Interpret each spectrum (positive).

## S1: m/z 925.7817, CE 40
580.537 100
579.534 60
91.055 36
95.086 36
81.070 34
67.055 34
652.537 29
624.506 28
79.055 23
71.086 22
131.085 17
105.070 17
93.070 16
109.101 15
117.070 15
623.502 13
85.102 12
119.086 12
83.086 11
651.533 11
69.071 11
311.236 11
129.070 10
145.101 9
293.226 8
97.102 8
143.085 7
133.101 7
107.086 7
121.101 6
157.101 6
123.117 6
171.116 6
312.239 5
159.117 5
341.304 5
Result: Small ions: 159.117 C12H15+, 157.101 C12H13+, 145.101 C11H13+, 143.085 C11H11+, 133.101 C10H13+, 131.085 C10H11+, 129.070 C10H9+, 123.117 C9H15+, 121.101 C9H13+, 119.086 C9H11+, 117.070 C9H9+, 109.101 C8H13+, 107.086 C8H11+, 105.070 C8H9+, 97.102 C7H13+, 95.086 C7H11+, 93.070 C7H9+, 91.055 C7H7+, 85.102 C6H13+, 83.086 C6H11+, 81.070 C6H9+, 79.055 C6H7+, 71.086 C5H11+, 69.071 C5H9+, 67.055 C5H7+. Possible markers: 91.055 (benzyl or tropylium). The spectrum may be mixed. RT = 16.2 min

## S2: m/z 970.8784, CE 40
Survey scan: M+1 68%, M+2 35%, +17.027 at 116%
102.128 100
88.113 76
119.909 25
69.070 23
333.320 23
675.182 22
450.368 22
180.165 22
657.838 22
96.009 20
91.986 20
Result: Tentative composition C62H116NO6+. Likely class: Glycerolipids. RT = 16.4 min.
Peaks: m/z 69.070 C5H9+

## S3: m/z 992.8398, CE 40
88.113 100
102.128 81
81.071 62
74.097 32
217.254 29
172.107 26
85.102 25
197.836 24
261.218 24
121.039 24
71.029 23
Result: Small ions: 102.128 C6H16N+, 88.113 C5H14N+, 85.102 C6H13+, 81.071 C6H9+, 74.097 C4H12N+. The spectrum may be mixed. RT = 16.2 min

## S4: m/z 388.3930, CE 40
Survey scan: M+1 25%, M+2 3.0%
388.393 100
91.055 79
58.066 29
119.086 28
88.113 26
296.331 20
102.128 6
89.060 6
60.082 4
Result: [M]+ of C27H50N; probably N-Benzyldimethylstearyl ammonium, CCCCCCCCCCCCCCCCCC[N+](C)(C)Cc1ccccc1 or a near isomer. Likely class: Benzene and substituted derivatives. RT = 16.3 min.
Peaks: m/z 388.393 C27H50N+ precursor; m/z 296.331 C20H42N+; m/z 119.086 C9H11+; m/z 102.128 C6H16N+; m/z 91.055 C7H7+; m/z 88.113 C5H14N+; m/z 60.082 C3H10N+; m/z 58.066 C3H8N+
Ranked candidates for C27H50N [M]+: N-Benzyldimethylstearyl ammonium, CCCCCCCCCCCCCCCCCC[N+](C)(C)Cc1ccccc1 0.80; hexadecyl-dimethyl-(1-phenylpropan-2-yl)azanium, CCCCCCCCCCCCCCCC[N+](C)(C)C(C)Cc1ccccc1 0.12; something else 0.08

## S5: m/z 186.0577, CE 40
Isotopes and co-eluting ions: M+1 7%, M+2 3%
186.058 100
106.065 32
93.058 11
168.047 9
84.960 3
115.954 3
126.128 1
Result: Likely formula C8H11NO2S ([M+H]+, ion C8H12NO2S+). This scan alone may not settle the call. RT = 16.5 min.
Peaks: m/z 186.058 C8H12NO2S+ precursor; m/z 168.047 C8H10NOS+; m/z 106.065 C7H8N+; m/z 93.058 C6H7N+•

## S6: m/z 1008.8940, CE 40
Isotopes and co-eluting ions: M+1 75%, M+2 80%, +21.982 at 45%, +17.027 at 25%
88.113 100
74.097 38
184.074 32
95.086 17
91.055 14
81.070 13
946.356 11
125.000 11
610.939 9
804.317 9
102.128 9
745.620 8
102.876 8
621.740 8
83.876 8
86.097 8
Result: Small ions: 102.128 C6H16N+, 95.086 C7H11+, 91.055 C7H7+, 88.113 C5H14N+, 86.097 C5H12N+, 81.070 C6H9+, 74.097 C4H12N+. RT = 16.3 min

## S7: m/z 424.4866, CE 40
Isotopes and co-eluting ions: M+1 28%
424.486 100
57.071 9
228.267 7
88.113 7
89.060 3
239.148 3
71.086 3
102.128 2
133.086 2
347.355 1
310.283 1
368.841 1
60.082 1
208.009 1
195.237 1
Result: Tentative composition C29H62N+. This scan alone may not settle the call. RT = 16.5 min

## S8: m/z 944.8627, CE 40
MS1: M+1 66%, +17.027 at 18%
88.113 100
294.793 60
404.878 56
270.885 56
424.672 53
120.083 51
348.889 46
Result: Tentative composition C60H114NO6+. Much of the strong signal is not assigned to this ion. RT = 16.4 min

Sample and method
Source: Mus musculus
Instrument: Thermo Q Exactive Plus Orbitrap
Time: 2 weeks post-surgery
Genotype: Fgf21 floxed control (wild type)
Material: heart
Treatment: transverse aortic constriction
Method: positive ion mode, reversed phase C18
Sample: surgery: TAC
Study: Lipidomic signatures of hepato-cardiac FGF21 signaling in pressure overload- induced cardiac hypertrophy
